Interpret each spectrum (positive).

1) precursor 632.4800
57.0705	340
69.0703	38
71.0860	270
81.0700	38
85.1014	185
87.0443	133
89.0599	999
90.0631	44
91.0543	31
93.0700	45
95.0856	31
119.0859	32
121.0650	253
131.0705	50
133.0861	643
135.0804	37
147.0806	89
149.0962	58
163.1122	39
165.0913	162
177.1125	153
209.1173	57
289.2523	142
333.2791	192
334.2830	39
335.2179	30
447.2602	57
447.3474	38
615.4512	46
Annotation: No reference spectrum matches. No confident formula. Low-mass fragments fit 89.0599 C4H9O2+, 87.0443 C4H7O2+, 85.1014 C6H13+, 71.0860 C5H11+, 57.0705 C4H9+. Often a marker: 89.0599 (polyethylene glycol unit); isomers are possible. Elutes at 300 s.

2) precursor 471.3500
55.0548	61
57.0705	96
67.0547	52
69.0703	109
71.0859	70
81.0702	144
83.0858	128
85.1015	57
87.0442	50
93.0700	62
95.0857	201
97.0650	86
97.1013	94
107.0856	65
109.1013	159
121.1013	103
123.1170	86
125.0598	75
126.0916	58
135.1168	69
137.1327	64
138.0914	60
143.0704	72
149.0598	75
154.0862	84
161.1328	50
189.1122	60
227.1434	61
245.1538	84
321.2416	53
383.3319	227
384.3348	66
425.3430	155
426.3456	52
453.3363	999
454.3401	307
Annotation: Ion C30H47O4+, likely [M+H]+ of C30H46O4; structure open. Class: Prenol lipids. A better scan would help confirm this. Elutes at 299 s.
Peaks: 55.0548 C4H7+; 57.0705 C4H9+; 67.0547 C5H7+; 69.0703 C5H9+; 71.0859 C5H11+; 81.0702 C6H9+; 83.0858 C6H11+; 85.1015 C6H13+; 87.0442 C4H7O2+; 93.0700 C7H9+; 95.0857 C7H11+; 97.0650 C6H9O+; 97.1013 C7H13+; 107.0856 C8H11+; 109.1013 C8H13+; 121.1013 C9H13+; 123.1170 C9H15+; 125.0598 C7H9O2+; 135.1168 C10H15+; 137.1327 C10H17+; 143.0704 C7H11O3+; 149.0598 C9H9O2+; 161.1328 C12H17+; 189.1122 C9H17O4+; 227.1434 C16H19O+; 245.1538 C16H21O2+; 321.2416 C20H33O3+ (loss of C10H14O); 383.3319 C27H43O+ (loss of C3H4O3); 425.3430 C29H45O2+ (loss of CH2O2); 453.3363 C30H45O3+ (loss of H2O)

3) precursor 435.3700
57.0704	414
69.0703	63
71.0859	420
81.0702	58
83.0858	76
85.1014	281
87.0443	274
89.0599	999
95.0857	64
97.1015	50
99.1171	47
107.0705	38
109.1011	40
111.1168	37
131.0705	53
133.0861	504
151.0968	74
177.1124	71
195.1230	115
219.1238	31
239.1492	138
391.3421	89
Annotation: Ion formula probably C24H51O6+. Elutes at 300 s.
Structure candidates for C24H50O6 [M+H]+, most likely first: CCCCCCCCCCCCCCOCCOCCOCCOCCOCCO: 0.43; not listed: 0.57
Peaks: 57.0704 C4H9+; 69.0703 C5H9+; 71.0859 C5H11+; 81.0702 C6H9+; 83.0858 C6H11+; 85.1014 C6H13+; 87.0443 C4H7O2+; 95.0857 C7H11+; 97.1015 C7H13+; 99.1171 C7H15+; 131.0705 C6H11O3+; 151.0968 C6H15O4+; 195.1230 C8H19O5+; 239.1492 C10H23O6+ (loss of C14H28); 391.3421 C22H47O5+ (loss of C2H4O)

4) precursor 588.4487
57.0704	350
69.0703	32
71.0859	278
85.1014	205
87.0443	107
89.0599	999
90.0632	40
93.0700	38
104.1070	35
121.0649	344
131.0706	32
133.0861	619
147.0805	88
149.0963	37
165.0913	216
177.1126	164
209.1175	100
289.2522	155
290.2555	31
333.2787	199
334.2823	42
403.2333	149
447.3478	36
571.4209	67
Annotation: Tentatively CCCCCCCCCCCCc1ccc(OCCOCCOCCOCCOCCOCCOCCO)cc1 or a related isomer (C32H58O8, [M+NH4]+). Elutes at 301 s.
Structure candidates for C32H58O8 [M+NH4]+, most likely first: CCCCCCCCCCCCc1ccc(OCCOCCOCCOCCOCCOCCOCCO)cc1: 0.09; CCCCCCCCCCC(C)c1ccc(OCCOCCOCCOCCOCCOCCOCCO)cc1 (in silico): 0.03; not listed: 0.88
Peaks: 57.0704 C4H9+; 71.0859 C5H11+; 85.1014 C6H13+; 87.0443 C4H7O2+; 121.0649 C8H9O+; 147.0805 C10H11O+; 165.0913 C10H13O2+; 209.1175 C12H17O3+; 289.2522 C20H33O+; 403.2333 C20H35O8+ (loss of C12H27N); 571.4209 C32H59O8+ (loss of NH3)

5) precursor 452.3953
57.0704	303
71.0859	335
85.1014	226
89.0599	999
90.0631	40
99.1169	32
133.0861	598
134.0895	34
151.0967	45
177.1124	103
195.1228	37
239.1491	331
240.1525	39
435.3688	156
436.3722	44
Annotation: Tentatively CCCCCCCCCCCCCCOCCOCCOCCOCCOCCO or a related isomer (C24H50O6, [M+NH4]+). Elutes at 300 s.
Structure candidates for C24H50O6 [M+NH4]+, most likely first: CCCCCCCCCCCCCCOCCOCCOCCOCCOCCO: 0.55; not listed: 0.45
Peaks: 57.0704 C4H9+; 71.0859 C5H11+; 85.1014 C6H13+; 151.0967 C6H15O4+; 239.1491 C10H23O6+; 435.3688 C24H51O6+ (loss of NH3)

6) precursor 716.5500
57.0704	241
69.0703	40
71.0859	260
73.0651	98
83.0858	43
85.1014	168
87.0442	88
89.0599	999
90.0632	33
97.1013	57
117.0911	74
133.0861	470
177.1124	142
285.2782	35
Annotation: Tentatively CCCCCCCCCCCCCCOCCOCCOCCOCCOCCOCCOCCOCCOCCOCCOCCO or a related isomer (C36H74O12, [M+NH4]+). Class: Organooxygen compounds. Elutes at 301 s.
Structure candidates for C36H74O12 [M+NH4]+, most likely first: CCCCCCCCCCCCCCOCCOCCOCCOCCOCCOCCOCCOCCOCCOCCOCCO: 0.56; not listed: 0.44
Peaks: 57.0704 C4H9+; 71.0859 C5H11+; 73.0651 C4H9O+; 83.0858 C6H11+; 85.1014 C6H13+; 87.0442 C4H7O2+; 89.0599 C4H9O2+; 97.1013 C7H13+; 117.0911 C6H13O2+; 133.0861 C6H13O3+; 177.1124 C8H17O4+

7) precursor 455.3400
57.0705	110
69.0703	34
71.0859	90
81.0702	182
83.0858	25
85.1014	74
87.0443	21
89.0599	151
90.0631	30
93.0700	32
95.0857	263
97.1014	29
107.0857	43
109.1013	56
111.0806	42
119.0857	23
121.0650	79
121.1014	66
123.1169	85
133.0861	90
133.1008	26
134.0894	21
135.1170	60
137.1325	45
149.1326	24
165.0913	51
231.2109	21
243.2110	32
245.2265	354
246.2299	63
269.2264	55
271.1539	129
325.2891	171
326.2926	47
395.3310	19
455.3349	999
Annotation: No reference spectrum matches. Formula candidates: C26H47O6+ 0.10. Low-mass fragments fit 149.1326 C11H17+, 137.1325 C10H17+, 135.1170 C10H15+, 133.1008 C10H13+, 123.1169 C9H15+, 121.1014 C9H13+, 119.0857 C9H11+, 109.1013 C8H13+, 107.0857 C8H11+, 97.1014 C7H13+, 95.0857 C7H11+, 93.0700 C7H9+, 89.0599 C4H9O2+, 87.0443 C4H7O2+, 85.1014 C6H13+, 83.0858 C6H11+, 81.0702 C6H9+, 71.0859 C5H11+, 69.0703 C5H9+, 57.0705 C4H9+. Often a marker: 89.0599 (polyethylene glycol unit); isomers are possible. Elutes at 300 s.

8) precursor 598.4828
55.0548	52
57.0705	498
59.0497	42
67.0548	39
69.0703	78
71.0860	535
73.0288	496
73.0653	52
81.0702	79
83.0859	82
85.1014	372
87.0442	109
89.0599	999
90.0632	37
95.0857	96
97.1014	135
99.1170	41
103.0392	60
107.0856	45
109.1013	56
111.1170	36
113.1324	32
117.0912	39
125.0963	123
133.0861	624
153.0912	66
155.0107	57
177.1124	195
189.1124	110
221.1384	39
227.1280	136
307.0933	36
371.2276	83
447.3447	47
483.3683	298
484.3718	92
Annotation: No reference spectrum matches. No confident formula. Low-mass fragments fit 109.1013 C8H13+, 103.0392 C4H7O3+, 97.1014 C7H13+, 95.0857 C7H11+, 89.0599 C4H9O2+, 87.0442 C4H7O2+, 85.1014 C6H13+, 83.0859 C6H11+, 81.0702 C6H9+, 73.0288 C3H5O2+, 71.0860 C5H11+, 69.0703 C5H9+, 57.0705 C4H9+, 55.0548 C4H7+. Often a marker: 89.0599 (polyethylene glycol unit); isomers are possible. Elutes at 300 s.

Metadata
Organism or sample type: Homo sapiens
MS platform: Q Exactive
Study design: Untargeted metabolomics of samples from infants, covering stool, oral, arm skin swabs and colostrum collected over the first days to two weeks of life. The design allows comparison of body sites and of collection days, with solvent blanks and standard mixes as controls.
Material: feces
Extract: ethanol-water (9:1)
Time: day 4
Method: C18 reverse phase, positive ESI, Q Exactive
